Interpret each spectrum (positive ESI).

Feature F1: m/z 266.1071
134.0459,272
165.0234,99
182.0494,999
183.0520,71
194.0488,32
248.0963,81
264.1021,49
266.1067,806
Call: Likely CSc1nc(NCC=C(C)CO)c2[nH]cnc2n1 (C11H15N5OS, [M+H]+). Likely class: Imidazopyrimidines. Retention 4.7 min.
Structure candidates for C11H15N5OS [M+H]+, most likely first: CSc1nc(NCC=C(C)CO)c2[nH]cnc2n1, p=0.73; something else, p=0.27
Peak assignments: 248.0963 C11H14N5S+; 182.0494 C6H8N5S+; 165.0234 C6H5N4S+; 134.0459 C5H4N5+

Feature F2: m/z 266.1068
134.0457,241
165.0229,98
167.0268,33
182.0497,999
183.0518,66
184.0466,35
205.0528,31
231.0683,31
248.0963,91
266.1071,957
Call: Likely CSc1nc(NCC=C(C)CO)c2[nH]cnc2n1 (C11H15N5OS, [M+H]+). Likely class: Imidazopyrimidines. Retention 4.8 min.
Structure candidates for C11H15N5OS [M+H]+, most likely first: CSc1nc(NCC=C(C)CO)c2[nH]cnc2n1, p=0.73; something else, p=0.27
Peak assignments: 266.1071 precursor; 248.0963 C11H14N5S+; 182.0497 C6H8N5S+; 165.0229 C6H5N4S+; 134.0457 C5H4N5+

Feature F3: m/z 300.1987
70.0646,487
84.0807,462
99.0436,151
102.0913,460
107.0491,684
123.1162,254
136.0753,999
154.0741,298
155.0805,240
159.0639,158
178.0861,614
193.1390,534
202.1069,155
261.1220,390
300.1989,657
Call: By mass alone: 123.1162 C9H15+, 102.0913 C5H12NO+, 99.0436 C5H7O2+, 84.0807 C5H10N+, 70.0646 C4H8N+. Commonly read as 84.0807 (lysine or pipecolate immonium), 70.0646 (proline immonium), though other structures fit. No confident formula. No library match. Retention 4.8 min.

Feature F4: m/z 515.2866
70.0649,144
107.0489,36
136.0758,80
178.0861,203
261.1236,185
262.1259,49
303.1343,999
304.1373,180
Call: Best ion formula, uncertain: C27H39N4O6+. Another ion of the same compound would help confirm this. Retention 4.8 min.
Peak assignments: 303.1343 C16H19N2O4+; 261.1236 C14H17N2O3+; 178.0861 C10H12NO2+; 136.0758 C8H10NO+; 70.0649 C4H8N+

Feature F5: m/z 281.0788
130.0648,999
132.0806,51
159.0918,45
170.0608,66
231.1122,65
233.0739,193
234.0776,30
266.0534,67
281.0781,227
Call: Neutral losses: CH4S to 233.0739. By mass alone: 132.0806 C9H10N+, 130.0648 C9H8N+. Commonly read as 130.0648 (indole methylene), though other structures fit. No confident formula. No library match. Retention 4.9 min.

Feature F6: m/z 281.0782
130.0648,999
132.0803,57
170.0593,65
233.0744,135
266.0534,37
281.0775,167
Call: Neutral losses: CH4S to 233.0744. By mass alone: 132.0803 C9H10N+, 130.0648 C9H8N+. Commonly read as 130.0648 (indole methylene), though other structures fit. Candidate ion formulas, none certain: C13H17N2OS2+ (84% of fragment height). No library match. Retention 4.9 min.

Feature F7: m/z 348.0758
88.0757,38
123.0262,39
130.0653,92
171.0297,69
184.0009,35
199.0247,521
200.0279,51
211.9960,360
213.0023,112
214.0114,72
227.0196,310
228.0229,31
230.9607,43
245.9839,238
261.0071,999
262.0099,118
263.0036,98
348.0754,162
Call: Best ion formula, uncertain: C14H22NO3S3+. Retention 4.9 min.
Peak assignments: 348.0754 precursor; 261.0071 C10H13O2S3+; 245.9839 C9H10O2S3+•; 230.9607 C8H7O2S3+; 227.0196 C10H11O2S2+; 211.9960 C9H8O2S2+•; 199.0247 C9H11OS2+; 171.0297 C8H11S2+; 130.0653 C9H8N+

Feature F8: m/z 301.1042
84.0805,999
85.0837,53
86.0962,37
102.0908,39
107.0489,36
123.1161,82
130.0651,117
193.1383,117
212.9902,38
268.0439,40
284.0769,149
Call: Neutral losses: NH3 to 284.0769. Candidate ion formulas, none certain: C13H21N2O2S2+ (65% of fragment height). If right, neutral C13H20N2O2S2, [M+H]+. Assuming C13H21N2O2S2+: fragments: 284.0769 C13H18NO2S2+, 130.0651 C9H8N+, 123.1161 C9H15+, 84.0805 C5H10N+. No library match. Retention 5.0 min.

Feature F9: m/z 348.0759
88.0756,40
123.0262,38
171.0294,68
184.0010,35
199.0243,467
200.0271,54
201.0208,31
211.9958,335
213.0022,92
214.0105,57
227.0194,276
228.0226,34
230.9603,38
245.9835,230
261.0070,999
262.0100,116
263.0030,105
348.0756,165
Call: Best ion formula, uncertain: C14H22NO3S3+. Retention 5.0 min.
Peak assignments: 348.0756 precursor; 261.0070 C10H13O2S3+; 245.9835 C9H10O2S3+•; 227.0194 C10H11O2S2+; 211.9958 C9H8O2S2+•; 199.0243 C9H11OS2+; 171.0294 C8H11S2+; 88.0756 C4H10NO+

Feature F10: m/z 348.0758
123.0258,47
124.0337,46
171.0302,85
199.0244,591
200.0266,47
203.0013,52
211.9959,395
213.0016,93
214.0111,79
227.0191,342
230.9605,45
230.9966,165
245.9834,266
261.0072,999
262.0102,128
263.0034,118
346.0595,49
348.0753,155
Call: Best ion formula, uncertain: C14H22NO3S3+. Retention 5.2 min.
Peak assignments: 348.0753 precursor; 261.0072 C10H13O2S3+; 245.9834 C9H10O2S3+•; 230.9966 C9H11OS3+; 230.9605 C8H7O2S3+; 227.0191 C10H11O2S2+; 211.9959 C9H8O2S2+•; 203.0013 C8H11S3+; 199.0244 C9H11OS2+; 171.0302 C8H11S2+; 123.0258 C7H7S+

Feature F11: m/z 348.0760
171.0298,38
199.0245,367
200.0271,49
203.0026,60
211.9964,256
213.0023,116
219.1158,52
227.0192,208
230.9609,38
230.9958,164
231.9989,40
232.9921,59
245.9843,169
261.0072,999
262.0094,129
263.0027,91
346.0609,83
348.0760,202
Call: Best ion formula, uncertain: C14H22NO3S3+. Retention 5.2 min.
Peak assignments: 348.0760 precursor; 261.0072 C10H13O2S3+; 245.9843 C9H10O2S3+•; 230.9958 C9H11OS3+; 227.0192 C10H11O2S2+; 211.9964 C9H8O2S2+•; 199.0245 C9H11OS2+

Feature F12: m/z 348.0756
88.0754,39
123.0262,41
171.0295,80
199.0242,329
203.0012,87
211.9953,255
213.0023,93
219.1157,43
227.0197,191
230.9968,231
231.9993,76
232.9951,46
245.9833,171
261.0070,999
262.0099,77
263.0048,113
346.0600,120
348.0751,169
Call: Best ion formula, uncertain: C14H22NO3S3+. Retention 5.3 min.
Peak assignments: 348.0751 precursor; 261.0070 C10H13O2S3+; 245.9833 C9H10O2S3+•; 230.9968 C9H11OS3+; 227.0197 C10H11O2S2+; 211.9953 C9H8O2S2+•; 203.0012 C8H11S3+; 199.0242 C9H11OS2+; 171.0295 C8H11S2+; 123.0262 C7H7S+

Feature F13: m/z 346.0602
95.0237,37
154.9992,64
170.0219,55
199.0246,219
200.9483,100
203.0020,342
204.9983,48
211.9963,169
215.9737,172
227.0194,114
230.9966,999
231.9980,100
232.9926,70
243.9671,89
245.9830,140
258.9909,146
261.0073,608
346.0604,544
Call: No confident formula. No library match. Retention 5.3 min.

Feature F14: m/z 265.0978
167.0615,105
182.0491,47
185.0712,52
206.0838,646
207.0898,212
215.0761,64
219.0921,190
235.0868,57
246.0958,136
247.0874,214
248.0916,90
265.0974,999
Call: Likely Perlolyrine, OCc1ccc(-c2nccc3c2[nH]c2ccccc23)o1 (C16H12N2O2, [M+H]+). Retention 5.4 min.
Structure candidates for C16H12N2O2 [M+H]+, most likely first: Perlolyrine, OCc1ccc(-c2nccc3c2[nH]c2ccccc23)o1, p=0.73; something else, p=0.27
Peak assignments: 265.0974 precursor; 235.0868 C15H11N2O+; 219.0921 C15H11N2+; 206.0838 C14H10N2+•; 185.0712 C11H9N2O+

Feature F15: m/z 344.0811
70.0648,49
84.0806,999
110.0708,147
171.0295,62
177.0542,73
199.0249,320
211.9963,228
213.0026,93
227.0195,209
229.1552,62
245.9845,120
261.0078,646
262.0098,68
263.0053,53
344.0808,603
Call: Candidate ion formulas, none certain: C15H14N5O3S+ (74% of fragment height). If right, neutral C15H13N5O3S, [M+H]+. Assuming C15H14N5O3S+: assigned ions: 177.0542 C10H9O3+, 110.0708 C5H8N3+, 70.0648 C4H8N+. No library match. Retention 6.2 min.

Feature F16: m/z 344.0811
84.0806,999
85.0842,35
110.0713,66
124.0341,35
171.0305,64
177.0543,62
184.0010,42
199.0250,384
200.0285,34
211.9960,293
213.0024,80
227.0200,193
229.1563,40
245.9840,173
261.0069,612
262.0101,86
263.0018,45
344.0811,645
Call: Candidate ion formulas, none certain: C15H14N5O3S+ (67% of fragment height). If right, neutral C15H13N5O3S, [M+H]+. Assuming C15H14N5O3S+: main product ions: 177.0543 C10H9O3+, 110.0713 C5H8N3+. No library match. Retention 6.2 min.

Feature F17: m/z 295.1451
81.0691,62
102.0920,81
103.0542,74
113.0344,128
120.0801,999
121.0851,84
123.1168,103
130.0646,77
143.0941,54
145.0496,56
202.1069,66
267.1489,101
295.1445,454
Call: Best ion formula, uncertain: C18H19N2O2+. Retention 6.3 min.
Peak assignments: 295.1445 precursor; 267.1489 C17H19N2O+; 130.0646 C9H8N+; 120.0801 C8H10N+; 113.0344 C4H5N2O2+; 103.0542 C8H7+; 102.0920 C5H12NO+; 81.0691 C6H9+

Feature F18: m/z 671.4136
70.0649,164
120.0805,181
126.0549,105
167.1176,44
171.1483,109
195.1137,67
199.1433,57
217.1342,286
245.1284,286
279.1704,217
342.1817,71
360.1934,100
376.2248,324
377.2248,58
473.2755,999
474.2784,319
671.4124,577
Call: [M+H]+ of C35H54N6O7; a weak lead is CC(C)CC(NC(=O)C(Cc1ccccc1)NC(=O)C1CCCN1C(=O)C1CCCN1C(=O)C(NC(=O)C(N)C(C)C)C(C)C)C(=O)O or something close to it. Likely class: Polypeptides. Retention 6.6 min.
Structure candidates for C35H54N6O7 [M+H]+, most likely first: CC(C)CC(NC(=O)C(Cc1ccccc1)NC(=O)C1CCCN1C(=O)C1CCCN1C(=O)C(NC(=O)C(N)C(C)C)C(C)C)C(=O)O, p=0.58; CCC(C)C(NC(=O)C(Cc1ccccc1)NC(=O)C1CCCN1C(=O)C1CCCN1C(=O)C(NC(=O)C(N)C(C)C)C(C)C)C(=O)O (in silico), p=0.05; something else, p=0.37
Peak assignments: 671.4124 precursor; 473.2755 C25H37N4O5+; 342.1817 C19H24N3O3+; 279.1704 C15H23N2O3+; 245.1284 C14H17N2O2+; 217.1342 C13H17N2O+; 199.1433 C10H19N2O2+; 171.1483 C9H19N2O+; 167.1176 C9H15N2O+; 126.0549 C6H8NO2+; 120.0805 C8H10N+; 70.0649 C4H8N+

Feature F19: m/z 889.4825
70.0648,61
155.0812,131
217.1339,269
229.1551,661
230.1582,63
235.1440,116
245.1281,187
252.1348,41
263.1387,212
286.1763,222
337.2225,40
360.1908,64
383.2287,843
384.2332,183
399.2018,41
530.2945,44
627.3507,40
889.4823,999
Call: [M+H]+ of C46H64N8O10; a weak lead is CCC(C)C(NC(=O)C1CCCN1C(=O)CNC(=O)C1CCCN1C(=O)C(Cc1ccccc1)NC(=O)C1CCCN1C(=O)C(Cc1ccc(O)cc1)NC(=O)C(N)C(C)C)C(=O)O or something close to it. Likely class: Carboxylic acids and derivatives. Retention 6.6 min.
Structure candidates for C46H64N8O10 [M+H]+, most likely first: CCC(C)C(NC(=O)C1CCCN1C(=O)CNC(=O)C1CCCN1C(=O)C(Cc1ccccc1)NC(=O)C1CCCN1C(=O)C(Cc1ccc(O)cc1)NC(=O)C(N)C(C)C)C(=O)O, p=0.38; something else, p=0.62
Peak assignments: 889.4823 precursor; 530.2945 C26H44NO10+; 360.1908 C19H26N3O4+; 263.1387 C14H19N2O3+; 252.1348 C12H18N3O3+; 245.1281 C14H17N2O2+; 235.1440 C13H19N2O2+; 229.1551 C11H21N2O3+; 217.1339 C13H17N2O+; 155.0812 C7H11N2O2+; 70.0648 C4H8N+

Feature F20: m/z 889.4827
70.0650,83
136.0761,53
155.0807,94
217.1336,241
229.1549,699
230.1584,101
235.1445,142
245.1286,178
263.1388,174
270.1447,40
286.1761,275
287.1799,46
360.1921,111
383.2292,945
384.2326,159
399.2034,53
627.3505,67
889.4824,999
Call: [M+H]+ of C46H64N8O10; a weak lead is CCC(C)C(NC(=O)C1CCCN1C(=O)CNC(=O)C1CCCN1C(=O)C(Cc1ccccc1)NC(=O)C1CCCN1C(=O)C(Cc1ccc(O)cc1)NC(=O)C(N)C(C)C)C(=O)O or something close to it. Likely class: Carboxylic acids and derivatives. Retention 6.7 min.
Structure candidates for C46H64N8O10 [M+H]+, most likely first: CCC(C)C(NC(=O)C1CCCN1C(=O)CNC(=O)C1CCCN1C(=O)C(Cc1ccccc1)NC(=O)C1CCCN1C(=O)C(Cc1ccc(O)cc1)NC(=O)C(N)C(C)C)C(=O)O, p=0.38; something else, p=0.62
Peak assignments: 889.4824 precursor; 286.1761 C13H24N3O4+; 270.1447 C12H20N3O4+; 263.1388 C14H19N2O3+; 245.1286 C14H17N2O2+; 235.1445 C13H19N2O2+; 229.1549 C11H21N2O3+; 217.1336 C13H17N2O+; 155.0807 C7H11N2O2+; 136.0761 C8H10NO+; 70.0650 C4H8N+

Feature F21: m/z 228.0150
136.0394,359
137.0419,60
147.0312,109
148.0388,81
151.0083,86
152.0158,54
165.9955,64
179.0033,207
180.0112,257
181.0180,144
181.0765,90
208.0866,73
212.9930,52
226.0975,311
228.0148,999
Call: Neutral losses: CH4S to 180.0112. By mass alone: 148.0388 C8H6NO2+. No confident formula. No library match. Retention 6.7 min.

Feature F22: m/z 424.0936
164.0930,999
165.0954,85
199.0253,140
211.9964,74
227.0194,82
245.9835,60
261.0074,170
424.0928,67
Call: By mass alone: 164.0930 C7H10N5+. Candidate ion formulas, none certain: C16H20N5O5P2+ (95% of fragment height). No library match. Retention 6.8 min.

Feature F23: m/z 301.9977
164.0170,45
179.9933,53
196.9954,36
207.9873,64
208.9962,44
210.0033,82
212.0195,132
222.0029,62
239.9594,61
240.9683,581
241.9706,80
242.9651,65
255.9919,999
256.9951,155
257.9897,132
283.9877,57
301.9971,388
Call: Likely metal adduct ion. Retention 6.9 min.

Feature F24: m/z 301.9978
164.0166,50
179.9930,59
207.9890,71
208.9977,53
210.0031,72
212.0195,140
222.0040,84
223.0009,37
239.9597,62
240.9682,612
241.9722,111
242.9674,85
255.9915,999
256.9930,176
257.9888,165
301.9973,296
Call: Likely metal adduct ion. Retention 6.9 min.

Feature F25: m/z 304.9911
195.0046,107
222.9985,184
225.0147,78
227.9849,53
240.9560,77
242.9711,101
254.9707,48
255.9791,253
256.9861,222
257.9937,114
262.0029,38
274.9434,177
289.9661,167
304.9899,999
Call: Likely inorganic or metal-containing ion. Retention 7.0 min.

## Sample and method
Species: Burkholderia
MS platform: impact
Medium: LB
Extract: ethyl acetate
Strain: Burkholderia cenocepacia K56-2
Genotype: hmgA variant
Dataset: Burkholderia trimethoprim LB
Accession: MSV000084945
